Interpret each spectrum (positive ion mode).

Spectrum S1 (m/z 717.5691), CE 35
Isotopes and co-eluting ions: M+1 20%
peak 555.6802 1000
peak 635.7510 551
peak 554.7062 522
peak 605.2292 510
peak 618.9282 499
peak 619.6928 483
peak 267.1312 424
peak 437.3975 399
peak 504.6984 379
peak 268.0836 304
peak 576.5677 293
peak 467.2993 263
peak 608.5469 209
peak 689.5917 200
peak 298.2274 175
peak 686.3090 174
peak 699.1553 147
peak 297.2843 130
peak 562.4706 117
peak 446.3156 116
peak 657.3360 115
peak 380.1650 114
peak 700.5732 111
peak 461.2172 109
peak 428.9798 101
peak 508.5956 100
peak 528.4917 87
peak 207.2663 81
Tentative composition C40H78NO9+. The selected precursor is its M+1 isotope peak. Observed at 48.8 min.

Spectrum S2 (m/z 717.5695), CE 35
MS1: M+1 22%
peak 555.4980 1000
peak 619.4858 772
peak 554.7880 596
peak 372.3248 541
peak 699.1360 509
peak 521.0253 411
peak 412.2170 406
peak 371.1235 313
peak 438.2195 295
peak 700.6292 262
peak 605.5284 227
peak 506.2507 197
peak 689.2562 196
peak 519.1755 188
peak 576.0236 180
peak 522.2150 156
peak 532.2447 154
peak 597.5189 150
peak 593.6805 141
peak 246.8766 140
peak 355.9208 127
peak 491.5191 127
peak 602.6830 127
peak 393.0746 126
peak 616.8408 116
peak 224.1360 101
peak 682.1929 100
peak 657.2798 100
Tentative composition C40H78NO9+. The selected precursor is its M+1 isotope peak. Observed at 48.7 min.

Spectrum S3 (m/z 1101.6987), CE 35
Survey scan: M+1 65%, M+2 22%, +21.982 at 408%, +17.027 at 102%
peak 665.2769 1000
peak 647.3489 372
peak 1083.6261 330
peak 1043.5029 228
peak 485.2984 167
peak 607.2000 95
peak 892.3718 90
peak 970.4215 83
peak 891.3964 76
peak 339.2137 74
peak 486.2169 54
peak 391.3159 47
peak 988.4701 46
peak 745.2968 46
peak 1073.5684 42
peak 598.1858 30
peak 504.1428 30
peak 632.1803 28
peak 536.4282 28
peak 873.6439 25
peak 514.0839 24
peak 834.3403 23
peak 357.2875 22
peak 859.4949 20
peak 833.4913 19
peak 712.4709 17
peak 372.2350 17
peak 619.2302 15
[M+H]+ of C60H92N8O11; a weak lead is Aureobasidin A, CCC(C)C1NC(=O)C2CCCN2C(=O)C(Cc2ccccc2)N(C)C(=O)C(Cc2ccccc2)NC(=O)C(C(C)C)N(C)C(=O)C(C(C)CC)OC(=O)C(C(C)(C)O)N(C)C(=O)C(CC(C)C)NC(=O)C(C(C)C)N(C)C1=O or something close to it. A better scan would help confirm this. Observed at 48.7 min.
Peak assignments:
  607.2000 C30H31N4O10+
Chance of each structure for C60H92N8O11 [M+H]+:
  Aureobasidin A, CCC(C)C1NC(=O)C2CCCN2C(=O)C(Cc2ccccc2)N(C)C(=O)C(Cc2ccccc2)NC(=O)C(C(C)C)N(C)C(=O)C(C(C)CC)OC(=O)C(C(C)(C)O)N(C)C(=O)C(CC(C)C)NC(=O)C(C(C)C)N(C)C1=O (0.52)
  CCC(C)C1OC(=O)C(C(C)(C)O)N(C)C(=O)C(CC(C)C)NC(=O)C(C(C)C)N(C)C(=O)C(CC(C)C)NC(=O)C2CCCN2C(=O)C(Cc2ccccc2)N(C)C(=O)C(Cc2ccccc2)NC(=O)C(C(C)C)N(C)C1=O (0.09)
  CCC(C)C1NC(=O)C2CCCN2C(=O)C(Cc2ccccc2)N(C)C(=O)C(Cc2ccccc2)NC(=O)C(C(C)C)N(C)C(=O)C(C(C)CC)OC(=O)C(C(O)CC)N(C)C(=O)C(CC(C)C)NC(=O)C(C(C)C)N(C)C1=O (0.05)
  CCC(C)C1N=C(O)C2CCCN2C(=O)C(C(O)c2ccccc2)N(C)C(=O)C(Cc2ccccc2)N=C(O)C(C(C)C)N(C)C(=O)C(C(C)CC)OC(=O)C(C(C)C)N(C)C(=O)C(CC(C)C)N=C(O)C(C(C)C)N(C)C1=O (0.03)
  CCC(C)C1NC(=O)C2CCCN2C(=O)C(Cc2ccccc2)N(C)C(=O)C(Cc2ccccc2)NC(=O)C(C(C)C)N(C)C(=O)C(C(C)CC)OC(=O)C(C(C)CO)N(C)C(=O)C(CC(C)C)NC(=O)C(C(C)C)N(C)C1=O (0.03)
  none of these (0.28)

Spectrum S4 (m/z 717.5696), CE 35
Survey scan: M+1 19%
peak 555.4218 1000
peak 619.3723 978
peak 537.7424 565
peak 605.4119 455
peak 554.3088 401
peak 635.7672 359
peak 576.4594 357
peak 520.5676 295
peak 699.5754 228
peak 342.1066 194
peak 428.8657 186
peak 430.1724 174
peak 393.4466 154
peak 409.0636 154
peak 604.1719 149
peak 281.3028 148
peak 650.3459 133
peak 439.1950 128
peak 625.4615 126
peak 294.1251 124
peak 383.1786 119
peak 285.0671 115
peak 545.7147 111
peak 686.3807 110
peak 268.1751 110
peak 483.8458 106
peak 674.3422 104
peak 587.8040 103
Tentative composition C40H78NO9+. The selected precursor is its M+1 isotope peak. Observed at 48.8 min.

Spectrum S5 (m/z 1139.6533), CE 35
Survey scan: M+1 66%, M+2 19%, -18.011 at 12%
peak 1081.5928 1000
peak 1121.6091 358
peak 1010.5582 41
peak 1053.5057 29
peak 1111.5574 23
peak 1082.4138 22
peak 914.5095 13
Likely Aureobasidin A, CCC(C)C1NC(=O)C2CCCN2C(=O)C(Cc2ccccc2)N(C)C(=O)C(Cc2ccccc2)NC(=O)C(C(C)C)N(C)C(=O)C(C(C)CC)OC(=O)C(C(C)(C)O)N(C)C(=O)C(CC(C)C)NC(=O)C(C(C)C)N(C)C1=O or a close isomer (C60H92N8O11, [M+K]+). Another ion of the same compound would help confirm this. Observed at 48.8 min.
Peak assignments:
  1081.5928 C58H86KN6O11+

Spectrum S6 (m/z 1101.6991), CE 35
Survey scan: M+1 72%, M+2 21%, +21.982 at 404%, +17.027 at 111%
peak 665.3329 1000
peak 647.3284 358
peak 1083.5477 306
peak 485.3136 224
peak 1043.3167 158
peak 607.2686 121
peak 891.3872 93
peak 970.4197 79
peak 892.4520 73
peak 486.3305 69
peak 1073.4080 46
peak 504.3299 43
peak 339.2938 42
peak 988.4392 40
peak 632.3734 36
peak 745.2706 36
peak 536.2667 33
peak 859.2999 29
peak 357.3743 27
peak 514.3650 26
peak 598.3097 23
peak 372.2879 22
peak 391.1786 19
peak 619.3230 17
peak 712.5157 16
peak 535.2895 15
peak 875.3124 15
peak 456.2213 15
[M+H]+ of C60H92N8O11; a weak lead is Aureobasidin A, CCC(C)C1NC(=O)C2CCCN2C(=O)C(Cc2ccccc2)N(C)C(=O)C(Cc2ccccc2)NC(=O)C(C(C)C)N(C)C(=O)C(C(C)CC)OC(=O)C(C(C)(C)O)N(C)C(=O)C(CC(C)C)NC(=O)C(C(C)C)N(C)C1=O or something close to it. Observed at 48.6 min.
Chance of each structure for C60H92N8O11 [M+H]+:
  Aureobasidin A, CCC(C)C1NC(=O)C2CCCN2C(=O)C(Cc2ccccc2)N(C)C(=O)C(Cc2ccccc2)NC(=O)C(C(C)C)N(C)C(=O)C(C(C)CC)OC(=O)C(C(C)(C)O)N(C)C(=O)C(CC(C)C)NC(=O)C(C(C)C)N(C)C1=O (0.56)
  none of these (0.44)

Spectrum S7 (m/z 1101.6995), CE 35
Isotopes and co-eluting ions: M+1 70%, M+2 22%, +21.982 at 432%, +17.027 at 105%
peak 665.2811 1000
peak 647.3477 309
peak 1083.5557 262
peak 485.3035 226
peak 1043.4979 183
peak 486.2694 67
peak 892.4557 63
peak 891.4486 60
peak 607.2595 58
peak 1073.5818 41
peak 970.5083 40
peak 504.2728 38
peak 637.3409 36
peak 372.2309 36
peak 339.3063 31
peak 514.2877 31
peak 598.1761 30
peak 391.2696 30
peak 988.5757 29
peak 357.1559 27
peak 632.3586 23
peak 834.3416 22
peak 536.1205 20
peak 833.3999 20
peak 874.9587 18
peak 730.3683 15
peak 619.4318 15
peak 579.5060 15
[M+H]+ of C60H92N8O11; a weak lead is Aureobasidin A, CCC(C)C1NC(=O)C2CCCN2C(=O)C(Cc2ccccc2)N(C)C(=O)C(Cc2ccccc2)NC(=O)C(C(C)C)N(C)C(=O)C(C(C)CC)OC(=O)C(C(C)(C)O)N(C)C(=O)C(CC(C)C)NC(=O)C(C(C)C)N(C)C1=O or something close to it. A better scan would help confirm this. Observed at 48.6 min.
Peak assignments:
  665.2811 C34H41N4O10+
Chance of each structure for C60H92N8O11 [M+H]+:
  Aureobasidin A, CCC(C)C1NC(=O)C2CCCN2C(=O)C(Cc2ccccc2)N(C)C(=O)C(Cc2ccccc2)NC(=O)C(C(C)C)N(C)C(=O)C(C(C)CC)OC(=O)C(C(C)(C)O)N(C)C(=O)C(CC(C)C)NC(=O)C(C(C)C)N(C)C1=O (0.52)
  CCC(C)C1OC(=O)C(C(C)(C)O)N(C)C(=O)C(CC(C)C)NC(=O)C(C(C)C)N(C)C(=O)C(CC(C)C)NC(=O)C2CCCN2C(=O)C(Cc2ccccc2)N(C)C(=O)C(Cc2ccccc2)NC(=O)C(C(C)C)N(C)C1=O (0.03)
  none of these (0.45)

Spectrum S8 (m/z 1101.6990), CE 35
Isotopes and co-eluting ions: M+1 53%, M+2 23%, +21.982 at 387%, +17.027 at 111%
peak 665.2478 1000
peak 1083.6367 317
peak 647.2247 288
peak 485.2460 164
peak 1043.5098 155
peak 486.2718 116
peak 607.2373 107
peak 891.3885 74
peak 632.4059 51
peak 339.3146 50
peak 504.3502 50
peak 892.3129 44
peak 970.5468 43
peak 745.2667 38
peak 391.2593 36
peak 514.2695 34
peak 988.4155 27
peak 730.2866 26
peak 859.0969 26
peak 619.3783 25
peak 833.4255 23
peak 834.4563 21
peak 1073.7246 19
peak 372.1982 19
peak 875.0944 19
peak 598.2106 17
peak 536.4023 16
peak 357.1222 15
[M+H]+ of C60H92N8O11; a weak lead is Aureobasidin A, CCC(C)C1NC(=O)C2CCCN2C(=O)C(Cc2ccccc2)N(C)C(=O)C(Cc2ccccc2)NC(=O)C(C(C)C)N(C)C(=O)C(C(C)CC)OC(=O)C(C(C)(C)O)N(C)C(=O)C(CC(C)C)NC(=O)C(C(C)C)N(C)C1=O or something close to it. Class: Peptidomimetics. A better scan would help confirm this. Observed at 48.8 min.
Peak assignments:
  339.3146 C19H39N4O+
  665.2478 C33H37N4O11+
  970.5468 C54H76N5O11+
Chance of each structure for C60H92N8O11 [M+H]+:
  Aureobasidin A, CCC(C)C1NC(=O)C2CCCN2C(=O)C(Cc2ccccc2)N(C)C(=O)C(Cc2ccccc2)NC(=O)C(C(C)C)N(C)C(=O)C(C(C)CC)OC(=O)C(C(C)(C)O)N(C)C(=O)C(CC(C)C)NC(=O)C(C(C)C)N(C)C1=O (0.52)
  CCC(C)C1OC(=O)C(C(C)(C)O)N(C)C(=O)C(CC(C)C)NC(=O)C(C(C)C)N(C)C(=O)C(CC(C)C)NC(=O)C2CCCN2C(=O)C(Cc2ccccc2)N(C)C(=O)C(Cc2ccccc2)NC(=O)C(C(C)C)N(C)C1=O (0.09)
  CCC(C)C1NC(=O)C2CCCN2C(=O)C(Cc2ccccc2)N(C)C(=O)C(Cc2ccccc2)NC(=O)C(C(C)C)N(C)C(=O)C(C(C)CC)OC(=O)C(C(O)CC)N(C)C(=O)C(CC(C)C)NC(=O)C(C(C)C)N(C)C1=O (0.05)
  CCC(C)C1N=C(O)C2CCCN2C(=O)C(C(O)c2ccccc2)N(C)C(=O)C(Cc2ccccc2)N=C(O)C(C(C)C)N(C)C(=O)C(C(C)CC)OC(=O)C(C(C)C)N(C)C(=O)C(CC(C)C)N=C(O)C(C(C)C)N(C)C1=O (0.03)
  CCC(C)C1NC(=O)C2CCCN2C(=O)C(Cc2ccccc2)N(C)C(=O)C(Cc2ccccc2)NC(=O)C(C(C)C)N(C)C(=O)C(C(C)CC)OC(=O)C(C(C)CO)N(C)C(=O)C(CC(C)C)NC(=O)C(C(C)C)N(C)C1=O (0.03)
  none of these (0.28)

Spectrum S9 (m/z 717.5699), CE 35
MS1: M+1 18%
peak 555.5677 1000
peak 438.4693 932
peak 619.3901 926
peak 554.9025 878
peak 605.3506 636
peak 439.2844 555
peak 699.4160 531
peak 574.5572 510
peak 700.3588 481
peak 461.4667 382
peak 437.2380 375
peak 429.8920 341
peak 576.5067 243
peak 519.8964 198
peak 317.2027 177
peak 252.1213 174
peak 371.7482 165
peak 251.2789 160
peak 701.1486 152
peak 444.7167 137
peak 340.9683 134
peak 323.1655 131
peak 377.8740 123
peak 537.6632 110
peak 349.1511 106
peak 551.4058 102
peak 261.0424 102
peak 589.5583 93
Tentative composition C40H78NO9+. The selected precursor is its M+1 isotope peak. Observed at 48.7 min.

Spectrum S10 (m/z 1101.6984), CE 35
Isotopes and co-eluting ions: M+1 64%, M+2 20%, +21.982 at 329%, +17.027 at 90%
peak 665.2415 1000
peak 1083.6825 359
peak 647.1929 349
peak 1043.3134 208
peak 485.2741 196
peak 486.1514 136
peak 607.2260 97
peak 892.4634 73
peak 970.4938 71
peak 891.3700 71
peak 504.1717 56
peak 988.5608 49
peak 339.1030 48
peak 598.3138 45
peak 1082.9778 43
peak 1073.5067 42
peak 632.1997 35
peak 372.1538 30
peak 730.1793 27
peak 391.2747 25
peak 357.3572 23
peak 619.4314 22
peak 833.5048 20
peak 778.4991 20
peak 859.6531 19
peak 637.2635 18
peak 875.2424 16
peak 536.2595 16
[M+H]+ of C60H92N8O11; a weak lead is Aureobasidin A, CCC(C)C1NC(=O)C2CCCN2C(=O)C(Cc2ccccc2)N(C)C(=O)C(Cc2ccccc2)NC(=O)C(C(C)C)N(C)C(=O)C(C(C)CC)OC(=O)C(C(C)(C)O)N(C)C(=O)C(CC(C)C)NC(=O)C(C(C)C)N(C)C1=O or something close to it. Class: Peptidomimetics. A better scan would help confirm this. Observed at 48.8 min.
Peak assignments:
  647.1929 C32H31N4O11+
  665.2415 C33H37N4O11+
  1083.6825 C60H91N8O10+
Chance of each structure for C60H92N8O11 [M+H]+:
  Aureobasidin A, CCC(C)C1NC(=O)C2CCCN2C(=O)C(Cc2ccccc2)N(C)C(=O)C(Cc2ccccc2)NC(=O)C(C(C)C)N(C)C(=O)C(C(C)CC)OC(=O)C(C(C)(C)O)N(C)C(=O)C(CC(C)C)NC(=O)C(C(C)C)N(C)C1=O (0.52)
  CCC(C)C1OC(=O)C(C(C)(C)O)N(C)C(=O)C(CC(C)C)NC(=O)C(C(C)C)N(C)C(=O)C(CC(C)C)NC(=O)C2CCCN2C(=O)C(Cc2ccccc2)N(C)C(=O)C(Cc2ccccc2)NC(=O)C(C(C)C)N(C)C1=O (0.09)
  CCC(C)C1NC(=O)C2CCCN2C(=O)C(Cc2ccccc2)N(C)C(=O)C(Cc2ccccc2)NC(=O)C(C(C)C)N(C)C(=O)C(C(C)CC)OC(=O)C(C(O)CC)N(C)C(=O)C(CC(C)C)NC(=O)C(C(C)C)N(C)C1=O (0.05)
  CCC(C)C1N=C(O)C2CCCN2C(=O)C(C(O)c2ccccc2)N(C)C(=O)C(Cc2ccccc2)N=C(O)C(C(C)C)N(C)C(=O)C(C(C)CC)OC(=O)C(C(C)C)N(C)C(=O)C(CC(C)C)N=C(O)C(C(C)C)N(C)C1=O (0.03)
  CCC(C)C1NC(=O)C2CCCN2C(=O)C(Cc2ccccc2)N(C)C(=O)C(Cc2ccccc2)NC(=O)C(C(C)C)N(C)C(=O)C(C(C)CC)OC(=O)C(C(C)CO)N(C)C(=O)C(CC(C)C)NC(=O)C(C(C)C)N(C)C1=O (0.03)
  none of these (0.28)

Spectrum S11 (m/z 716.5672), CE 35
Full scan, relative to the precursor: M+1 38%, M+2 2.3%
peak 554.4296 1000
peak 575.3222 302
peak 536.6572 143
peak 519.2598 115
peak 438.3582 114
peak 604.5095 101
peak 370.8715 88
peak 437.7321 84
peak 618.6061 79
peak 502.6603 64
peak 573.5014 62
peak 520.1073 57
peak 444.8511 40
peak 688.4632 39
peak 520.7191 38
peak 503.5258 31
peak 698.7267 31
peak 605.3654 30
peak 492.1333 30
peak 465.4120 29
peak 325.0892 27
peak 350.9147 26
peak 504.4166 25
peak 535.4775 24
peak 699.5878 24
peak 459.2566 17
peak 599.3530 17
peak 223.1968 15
Tentative composition C40H78NO9+. A better scan would help confirm this. Observed at 48.8 min.
Peak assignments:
  438.3582 C26H48NO4+
  554.4296 C28H60NO9+
  604.5095 C34H70NO7+

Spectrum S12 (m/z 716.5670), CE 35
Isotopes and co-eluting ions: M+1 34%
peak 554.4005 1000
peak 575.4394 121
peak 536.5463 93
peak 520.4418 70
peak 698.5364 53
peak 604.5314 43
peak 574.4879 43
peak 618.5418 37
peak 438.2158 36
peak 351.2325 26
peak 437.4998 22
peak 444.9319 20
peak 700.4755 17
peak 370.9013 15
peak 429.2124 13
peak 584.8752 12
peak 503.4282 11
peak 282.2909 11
Tentative composition C40H78NO9+. A better scan would help confirm this. Much of the strong signal is not assigned to this ion. Observed at 48.8 min.

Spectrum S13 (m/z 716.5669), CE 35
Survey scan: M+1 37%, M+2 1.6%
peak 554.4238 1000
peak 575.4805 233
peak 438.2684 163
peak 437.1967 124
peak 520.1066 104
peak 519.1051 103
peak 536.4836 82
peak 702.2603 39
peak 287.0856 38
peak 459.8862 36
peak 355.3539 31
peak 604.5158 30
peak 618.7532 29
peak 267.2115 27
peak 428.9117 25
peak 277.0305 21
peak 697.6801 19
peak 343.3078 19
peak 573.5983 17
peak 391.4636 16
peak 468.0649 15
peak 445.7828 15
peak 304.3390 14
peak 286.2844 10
Tentative composition C40H78NO9+. A better scan would help confirm this. Observed at 48.7 min.
Peak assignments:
  438.2684 C20H40NO9+
  536.4836 C37H62NO+
  554.4238 C28H60NO9+

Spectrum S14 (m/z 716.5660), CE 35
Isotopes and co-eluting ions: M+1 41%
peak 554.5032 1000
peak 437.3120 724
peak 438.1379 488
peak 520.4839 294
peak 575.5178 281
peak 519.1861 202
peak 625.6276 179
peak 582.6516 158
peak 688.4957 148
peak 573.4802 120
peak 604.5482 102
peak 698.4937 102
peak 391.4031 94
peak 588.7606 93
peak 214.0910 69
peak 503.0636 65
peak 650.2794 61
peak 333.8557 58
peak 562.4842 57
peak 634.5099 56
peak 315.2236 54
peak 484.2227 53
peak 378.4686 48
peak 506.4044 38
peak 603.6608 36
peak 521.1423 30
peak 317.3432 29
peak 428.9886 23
Tentative composition C40H78NO9+. A better scan would help confirm this. Observed at 48.8 min.
Peak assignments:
  214.0910 C6H16NO7+
  437.3120 C22H45O8+
  604.5482 C35H74NO6+
  634.5099 C38H68NO6+

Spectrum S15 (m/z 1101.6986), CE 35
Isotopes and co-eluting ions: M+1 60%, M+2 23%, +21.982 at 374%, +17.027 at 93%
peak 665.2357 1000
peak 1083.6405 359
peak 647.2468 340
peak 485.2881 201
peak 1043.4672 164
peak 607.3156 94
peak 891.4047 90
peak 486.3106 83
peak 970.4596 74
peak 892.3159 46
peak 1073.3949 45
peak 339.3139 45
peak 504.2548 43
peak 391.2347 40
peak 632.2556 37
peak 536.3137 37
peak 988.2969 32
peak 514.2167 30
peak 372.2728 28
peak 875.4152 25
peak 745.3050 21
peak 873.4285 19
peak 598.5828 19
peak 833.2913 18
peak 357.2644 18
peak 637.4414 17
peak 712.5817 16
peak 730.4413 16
[M+H]+ of C60H92N8O11; a weak lead is Aureobasidin A, CCC(C)C1NC(=O)C2CCCN2C(=O)C(Cc2ccccc2)N(C)C(=O)C(Cc2ccccc2)NC(=O)C(C(C)C)N(C)C(=O)C(C(C)CC)OC(=O)C(C(C)(C)O)N(C)C(=O)C(CC(C)C)NC(=O)C(C(C)C)N(C)C1=O or something close to it. A better scan would help confirm this. Observed at 48.7 min.
Peak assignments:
  339.3139 C19H39N4O+
  665.2357 C30H33N8O10+
Chance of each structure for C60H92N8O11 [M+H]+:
  Aureobasidin A, CCC(C)C1NC(=O)C2CCCN2C(=O)C(Cc2ccccc2)N(C)C(=O)C(Cc2ccccc2)NC(=O)C(C(C)C)N(C)C(=O)C(C(C)CC)OC(=O)C(C(C)(C)O)N(C)C(=O)C(CC(C)C)NC(=O)C(C(C)C)N(C)C1=O (0.52)
  CCC(C)C1OC(=O)C(C(C)(C)O)N(C)C(=O)C(CC(C)C)NC(=O)C(C(C)C)N(C)C(=O)C(CC(C)C)NC(=O)C2CCCN2C(=O)C(Cc2ccccc2)N(C)C(=O)C(Cc2ccccc2)NC(=O)C(C(C)C)N(C)C1=O (0.09)
  CCC(C)C1NC(=O)C2CCCN2C(=O)C(Cc2ccccc2)N(C)C(=O)C(Cc2ccccc2)NC(=O)C(C(C)C)N(C)C(=O)C(C(C)CC)OC(=O)C(C(O)CC)N(C)C(=O)C(CC(C)C)NC(=O)C(C(C)C)N(C)C1=O (0.05)
  CCC(C)C1N=C(O)C2CCCN2C(=O)C(C(O)c2ccccc2)N(C)C(=O)C(Cc2ccccc2)N=C(O)C(C(C)C)N(C)C(=O)C(C(C)CC)OC(=O)C(C(C)C)N(C)C(=O)C(CC(C)C)N=C(O)C(C(C)C)N(C)C1=O (0.03)
  CCC(C)C1NC(=O)C2CCCN2C(=O)C(Cc2ccccc2)N(C)C(=O)C(Cc2ccccc2)NC(=O)C(C(C)C)N(C)C(=O)C(C(C)CC)OC(=O)C(C(C)CO)N(C)C(=O)C(CC(C)C)NC(=O)C(C(C)C)N(C)C1=O (0.03)
  none of these (0.28)

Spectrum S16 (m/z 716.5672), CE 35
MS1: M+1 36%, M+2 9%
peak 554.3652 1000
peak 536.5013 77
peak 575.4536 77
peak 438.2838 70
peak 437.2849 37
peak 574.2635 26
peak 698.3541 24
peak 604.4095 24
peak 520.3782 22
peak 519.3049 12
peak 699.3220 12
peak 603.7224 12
Tentative composition C40H78NO9+. A better scan would help confirm this. Much of the strong signal is not assigned to this ion. Observed at 48.6 min.

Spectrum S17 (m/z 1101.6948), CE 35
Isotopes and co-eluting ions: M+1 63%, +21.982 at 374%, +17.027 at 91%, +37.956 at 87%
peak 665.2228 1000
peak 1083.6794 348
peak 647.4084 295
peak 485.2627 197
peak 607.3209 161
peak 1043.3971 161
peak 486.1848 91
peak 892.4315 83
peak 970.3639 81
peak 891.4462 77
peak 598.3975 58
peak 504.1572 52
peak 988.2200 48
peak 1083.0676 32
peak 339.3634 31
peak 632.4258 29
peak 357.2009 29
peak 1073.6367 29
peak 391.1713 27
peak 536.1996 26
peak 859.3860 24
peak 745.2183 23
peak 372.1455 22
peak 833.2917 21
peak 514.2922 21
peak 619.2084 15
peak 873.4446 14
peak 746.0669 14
[M+H]+ of C60H92N8O11; a weak lead is Aureobasidin A, CCC(C)C1NC(=O)C2CCCN2C(=O)C(Cc2ccccc2)N(C)C(=O)C(Cc2ccccc2)NC(=O)C(C(C)C)N(C)C(=O)C(C(C)CC)OC(=O)C(C(C)(C)O)N(C)C(=O)C(CC(C)C)NC(=O)C(C(C)C)N(C)C1=O or something close to it. A better scan would help confirm this. Observed at 48.7 min.
Peak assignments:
  665.2228 C31H33N6O11+
  1083.6794 C60H91N8O10+
Chance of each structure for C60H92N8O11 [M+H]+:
  Aureobasidin A, CCC(C)C1NC(=O)C2CCCN2C(=O)C(Cc2ccccc2)N(C)C(=O)C(Cc2ccccc2)NC(=O)C(C(C)C)N(C)C(=O)C(C(C)CC)OC(=O)C(C(C)(C)O)N(C)C(=O)C(CC(C)C)NC(=O)C(C(C)C)N(C)C1=O (0.52)
  CCC(C)C1OC(=O)C(C(C)(C)O)N(C)C(=O)C(CC(C)C)NC(=O)C(C(C)C)N(C)C(=O)C(CC(C)C)NC(=O)C2CCCN2C(=O)C(Cc2ccccc2)N(C)C(=O)C(Cc2ccccc2)NC(=O)C(C(C)C)N(C)C1=O (0.09)
  CCC(C)C1NC(=O)C2CCCN2C(=O)C(Cc2ccccc2)N(C)C(=O)C(Cc2ccccc2)NC(=O)C(C(C)C)N(C)C(=O)C(C(C)CC)OC(=O)C(C(O)CC)N(C)C(=O)C(CC(C)C)NC(=O)C(C(C)C)N(C)C1=O (0.05)
  CCC(C)C1N=C(O)C2CCCN2C(=O)C(C(O)c2ccccc2)N(C)C(=O)C(Cc2ccccc2)N=C(O)C(C(C)C)N(C)C(=O)C(C(C)CC)OC(=O)C(C(C)C)N(C)C(=O)C(CC(C)C)N=C(O)C(C(C)C)N(C)C1=O (0.03)
  CCC(C)C1NC(=O)C2CCCN2C(=O)C(Cc2ccccc2)N(C)C(=O)C(Cc2ccccc2)NC(=O)C(C(C)C)N(C)C(=O)C(C(C)CC)OC(=O)C(C(C)CO)N(C)C(=O)C(CC(C)C)NC(=O)C(C(C)C)N(C)C1=O (0.03)
  none of these (0.28)

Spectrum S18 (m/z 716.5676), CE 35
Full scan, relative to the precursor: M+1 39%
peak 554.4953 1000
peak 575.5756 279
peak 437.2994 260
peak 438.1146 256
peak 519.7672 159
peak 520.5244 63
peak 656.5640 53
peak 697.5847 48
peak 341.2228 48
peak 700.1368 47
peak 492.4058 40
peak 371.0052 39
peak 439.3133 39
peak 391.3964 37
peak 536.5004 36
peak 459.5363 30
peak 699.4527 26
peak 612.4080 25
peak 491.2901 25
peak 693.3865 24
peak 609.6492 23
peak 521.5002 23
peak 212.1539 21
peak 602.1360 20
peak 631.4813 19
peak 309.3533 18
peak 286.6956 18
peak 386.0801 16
Tentative composition C40H78NO9+. A better scan would help confirm this. Observed at 48.6 min.
Peak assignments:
  554.4953 C37H64NO2+
  575.5756 C39H75O2+

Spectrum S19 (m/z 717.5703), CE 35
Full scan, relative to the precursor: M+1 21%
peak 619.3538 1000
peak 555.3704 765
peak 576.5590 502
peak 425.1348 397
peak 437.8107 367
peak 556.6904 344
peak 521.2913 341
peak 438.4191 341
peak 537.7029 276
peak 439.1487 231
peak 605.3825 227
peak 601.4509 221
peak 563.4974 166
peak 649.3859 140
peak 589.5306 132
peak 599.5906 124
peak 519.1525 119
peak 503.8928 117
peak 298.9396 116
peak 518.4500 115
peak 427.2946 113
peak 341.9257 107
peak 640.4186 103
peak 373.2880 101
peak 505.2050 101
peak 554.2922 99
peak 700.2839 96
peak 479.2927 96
Tentative composition C40H78NO9+. The selected precursor is its M+1 isotope peak. Observed at 48.6 min.

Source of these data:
Source given for the study: Brassica oleracea var. capitata
Mass spectrometer: LTQ-FT (Thermo Fisher Scientific)
Sample: organism: Brassica oleracea var. capitata; tissue: leaf; cultivar: Kanroku
Dataset: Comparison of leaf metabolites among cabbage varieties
